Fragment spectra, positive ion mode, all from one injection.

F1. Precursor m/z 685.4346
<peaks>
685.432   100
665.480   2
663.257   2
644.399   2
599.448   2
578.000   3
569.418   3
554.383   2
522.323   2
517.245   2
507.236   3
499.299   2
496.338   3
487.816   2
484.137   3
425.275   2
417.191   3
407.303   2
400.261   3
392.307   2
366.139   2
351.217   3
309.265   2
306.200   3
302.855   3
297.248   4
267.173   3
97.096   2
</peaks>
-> Ion formula C42H63NaO4P+; adduct and structure open. Another ion of the same compound would help confirm this. Elutes at 6.3 min.

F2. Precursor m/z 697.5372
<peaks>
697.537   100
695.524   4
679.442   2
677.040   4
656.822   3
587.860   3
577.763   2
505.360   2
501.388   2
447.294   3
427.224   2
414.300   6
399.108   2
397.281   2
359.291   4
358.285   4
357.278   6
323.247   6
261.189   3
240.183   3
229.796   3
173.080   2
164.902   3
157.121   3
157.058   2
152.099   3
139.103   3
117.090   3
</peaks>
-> Ion formula probably C42H74NaO6+. Another ion of the same compound would help confirm this. Elutes at 6.4 min.

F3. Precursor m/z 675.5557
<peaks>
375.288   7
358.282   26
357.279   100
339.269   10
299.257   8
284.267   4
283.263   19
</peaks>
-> Likely formula C42H74O6 ([M+H]+, ion C42H75O6+). Confidence 0.87. Elutes at 6.4 min.
Annotated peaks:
- m/z 283.263 C18H35O2+
- m/z 299.257 C18H35O3+
- m/z 339.269 C24H35O+
- m/z 357.279 C24H37O2+
- m/z 375.288 C24H39O3+
Possible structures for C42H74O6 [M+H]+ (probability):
- CCCCCCC(O)CCCCCCCCCCC(=O)OC1CCC2(C)C(CCC3C2CC(O)C2(C)C(C(C)CCC(=O)O)CCC32)C1 (in silico) (0.08)
- CCCCCCC(O)CCCCCCCCCCC(=O)OC1CCC2(C)C(C1)CC(O)C1C2CCC2(C)C(C(C)CCC(=O)O)CCC12 (in silico) (0.06)
- not listed (0.86)

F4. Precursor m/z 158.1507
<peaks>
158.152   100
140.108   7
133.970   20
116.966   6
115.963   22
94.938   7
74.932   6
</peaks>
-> Likely inorganic or metal-containing ion. This scan alone may not settle the call. Confidence 0.75. Elutes at 6.5 min.

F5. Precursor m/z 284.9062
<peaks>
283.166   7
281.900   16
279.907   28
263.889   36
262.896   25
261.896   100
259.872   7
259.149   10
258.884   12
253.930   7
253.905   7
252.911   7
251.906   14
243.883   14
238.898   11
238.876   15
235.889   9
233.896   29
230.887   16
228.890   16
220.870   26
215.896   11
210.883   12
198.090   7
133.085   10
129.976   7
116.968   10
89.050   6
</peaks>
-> Likely inorganic or metal-containing ion. Confidence 0.80. Elutes at 6.7 min.

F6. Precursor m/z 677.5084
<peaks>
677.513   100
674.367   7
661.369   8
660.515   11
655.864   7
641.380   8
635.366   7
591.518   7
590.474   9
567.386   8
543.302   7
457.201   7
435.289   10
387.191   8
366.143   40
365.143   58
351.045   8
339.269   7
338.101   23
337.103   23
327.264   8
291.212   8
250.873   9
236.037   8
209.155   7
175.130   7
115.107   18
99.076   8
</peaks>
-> Ion formula probably C37H70N2NaO7+. This scan alone may not settle the call. Elutes at 6.7 min.

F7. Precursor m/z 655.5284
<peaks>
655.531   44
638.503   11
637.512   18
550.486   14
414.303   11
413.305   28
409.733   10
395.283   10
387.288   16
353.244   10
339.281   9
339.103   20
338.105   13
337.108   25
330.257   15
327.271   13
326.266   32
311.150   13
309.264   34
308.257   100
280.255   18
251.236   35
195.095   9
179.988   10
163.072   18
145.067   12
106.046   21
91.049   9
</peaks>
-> Ion formula probably C37H71N2O7+. Confidence 0.58. Elutes at 6.7 min.
Annotated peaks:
- m/z 91.049 C2H7N2O2+
- m/z 163.072 C5H11N2O4+
- m/z 195.095 C6H15N2O5+
- m/z 251.236 C17H31O+
- m/z 308.257 C19H34NO2+
- m/z 326.266 C19H36NO3+
- m/z 339.281 C23H35N2+
- m/z 550.486 C34H64NO4+
- m/z 637.512 C37H69N2O6+ (H2O lost)
- m/z 638.503 C37H68NO7+ (NH3 lost)
Possible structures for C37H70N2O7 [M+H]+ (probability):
- CC(C)CCCCCCCCCCCC(=O)OC(CCCCCCCCCCCC(C)C)CC(=O)NCC(=O)NC(CO)C(=O)O (0.39)
- NAGlySer 15:0/17:0, CCCCCCCCCCCCCCC(=O)OC(CCCCCCCC)CCCCCCCC(=O)NCC(=O)NC(CO)C(=O)O (0.05)
- not listed (0.56)

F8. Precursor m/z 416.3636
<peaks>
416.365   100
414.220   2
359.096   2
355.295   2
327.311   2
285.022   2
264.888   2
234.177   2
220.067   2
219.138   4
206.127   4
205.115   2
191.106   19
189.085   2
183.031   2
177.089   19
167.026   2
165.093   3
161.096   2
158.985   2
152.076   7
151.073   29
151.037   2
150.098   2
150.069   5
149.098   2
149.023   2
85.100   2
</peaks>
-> By mass alone: 85.100 C6H13+. Formula candidates: C26H46N3O+ 0.14. Elutes at 6.8 min.

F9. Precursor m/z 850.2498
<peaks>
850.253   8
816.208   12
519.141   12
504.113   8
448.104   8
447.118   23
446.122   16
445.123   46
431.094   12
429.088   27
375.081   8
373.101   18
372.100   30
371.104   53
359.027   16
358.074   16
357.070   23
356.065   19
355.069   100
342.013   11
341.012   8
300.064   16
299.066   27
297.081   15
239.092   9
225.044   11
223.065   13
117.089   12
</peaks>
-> Likely siloxane background ion. This scan alone may not settle the call. Confidence 0.93. Elutes at 6.8 min.

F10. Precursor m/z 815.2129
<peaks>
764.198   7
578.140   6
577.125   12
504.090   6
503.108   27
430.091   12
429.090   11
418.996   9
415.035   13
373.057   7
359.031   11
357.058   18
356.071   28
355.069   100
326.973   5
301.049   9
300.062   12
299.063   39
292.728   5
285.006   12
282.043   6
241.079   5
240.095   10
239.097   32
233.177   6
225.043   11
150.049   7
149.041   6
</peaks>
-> Likely siloxane background ion. This scan alone may not settle the call. Confidence 0.93. Elutes at 6.8 min.

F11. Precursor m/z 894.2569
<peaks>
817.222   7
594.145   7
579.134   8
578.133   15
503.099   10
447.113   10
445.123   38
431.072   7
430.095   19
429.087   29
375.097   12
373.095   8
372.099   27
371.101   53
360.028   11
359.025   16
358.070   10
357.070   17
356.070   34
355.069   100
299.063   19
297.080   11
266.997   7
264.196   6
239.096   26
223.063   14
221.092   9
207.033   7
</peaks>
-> Likely siloxane background ion. Confidence 0.95. Elutes at 6.8 min.

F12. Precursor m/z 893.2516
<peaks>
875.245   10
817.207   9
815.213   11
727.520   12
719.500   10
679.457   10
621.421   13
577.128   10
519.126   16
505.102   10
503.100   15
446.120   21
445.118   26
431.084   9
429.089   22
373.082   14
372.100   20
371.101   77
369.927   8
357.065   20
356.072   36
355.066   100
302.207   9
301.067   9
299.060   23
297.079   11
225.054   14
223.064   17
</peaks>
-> Likely siloxane background ion. This scan alone may not settle the call. Confidence 0.93. Elutes at 6.9 min.

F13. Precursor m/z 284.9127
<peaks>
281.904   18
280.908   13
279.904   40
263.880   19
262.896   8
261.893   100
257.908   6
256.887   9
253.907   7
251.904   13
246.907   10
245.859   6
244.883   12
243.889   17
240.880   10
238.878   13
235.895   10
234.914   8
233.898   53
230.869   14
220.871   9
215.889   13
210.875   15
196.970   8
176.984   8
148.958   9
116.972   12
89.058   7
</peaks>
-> Likely inorganic or metal-containing ion. This scan alone may not settle the call. Confidence 0.78. Elutes at 6.9 min.

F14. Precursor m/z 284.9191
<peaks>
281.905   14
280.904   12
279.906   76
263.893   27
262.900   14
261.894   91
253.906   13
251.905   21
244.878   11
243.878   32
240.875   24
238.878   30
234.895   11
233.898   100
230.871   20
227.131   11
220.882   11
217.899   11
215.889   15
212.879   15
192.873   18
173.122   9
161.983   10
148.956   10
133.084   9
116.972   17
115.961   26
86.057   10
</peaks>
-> Likely inorganic or metal-containing ion. This scan alone may not settle the call. Confidence 0.74. Elutes at 6.9 min.

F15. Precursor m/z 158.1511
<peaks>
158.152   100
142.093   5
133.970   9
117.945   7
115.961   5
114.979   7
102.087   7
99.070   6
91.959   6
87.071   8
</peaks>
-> Likely inorganic or metal-containing ion. This scan alone may not settle the call. Confidence 0.74. Elutes at 7.0 min.

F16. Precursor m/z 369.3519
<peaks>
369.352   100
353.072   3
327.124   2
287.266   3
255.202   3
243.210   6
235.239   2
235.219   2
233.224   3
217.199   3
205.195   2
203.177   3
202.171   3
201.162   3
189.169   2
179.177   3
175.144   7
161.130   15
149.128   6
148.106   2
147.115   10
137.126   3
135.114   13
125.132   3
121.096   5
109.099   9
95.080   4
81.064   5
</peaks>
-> Ion formula probably C27H45+. Elutes at 7.0 min.

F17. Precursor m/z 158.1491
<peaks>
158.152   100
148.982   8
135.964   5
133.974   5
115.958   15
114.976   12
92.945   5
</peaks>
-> Likely inorganic or metal-containing ion. This scan alone may not settle the call. Confidence 0.67. Elutes at 7.0 min.

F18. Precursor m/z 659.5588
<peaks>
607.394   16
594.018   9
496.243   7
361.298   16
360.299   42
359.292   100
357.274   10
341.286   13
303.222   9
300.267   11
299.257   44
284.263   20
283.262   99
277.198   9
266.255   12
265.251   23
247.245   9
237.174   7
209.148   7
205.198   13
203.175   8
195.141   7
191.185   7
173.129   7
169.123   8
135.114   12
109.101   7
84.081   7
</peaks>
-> Ion formula probably C42H75O5+. Confidence 0.63. Elutes at 7.1 min.
Annotated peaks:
- m/z 109.101 C8H13+
- m/z 169.123 C10H17O2+
- m/z 265.251 C18H33O+
- m/z 277.198 C14H29O5+
- m/z 283.262 C18H35O2+
- m/z 299.257 C18H35O3+
- m/z 357.274 C24H37O2+
- m/z 359.292 C24H39O2+

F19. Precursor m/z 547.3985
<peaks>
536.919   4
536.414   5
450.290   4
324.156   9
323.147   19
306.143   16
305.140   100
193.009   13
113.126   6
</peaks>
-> Likely formula C33H54O6 ([M+H]+, ion C33H55O6+). This scan alone may not settle the call. Confidence 0.85. Elutes at 7.2 min.
Annotated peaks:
- m/z 305.140 C17H21O5+
- m/z 323.147 C17H23O6+
Possible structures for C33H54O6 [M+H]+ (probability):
- Tris(2-ethylhexyl)trimellitate, CCCCC(CC)COC(=O)c1ccc(C(=O)OCC(CC)CCCC)c(C(=O)OCC(CC)CCCC)c1 (0.19)
- trioctyl benzene-1,2,4-tricarboxylate, CCCCCCCCOC(=O)c1ccc(C(=O)OCCCCCCCC)c(C(=O)OCCCCCCCC)c1 (0.16)
- CCCCCC(C)COC(=O)c1ccc(C(=O)OCCC(C)CCCC)c(C(=O)OCCCCC(C)CC)c1 (0.05)
- tris(2-methylheptyl) benzene-1,2,4-tricarboxylate, CCCCCC(C)COC(=O)c1ccc(C(=O)OCC(C)CCCCC)c(C(=O)OCC(C)CCCCC)c1 (0.04)
- not listed (0.56)

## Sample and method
Organism or sample type: Homo sapiens
Instrument: maXis
Run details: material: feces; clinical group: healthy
Title: DrugMetabolism
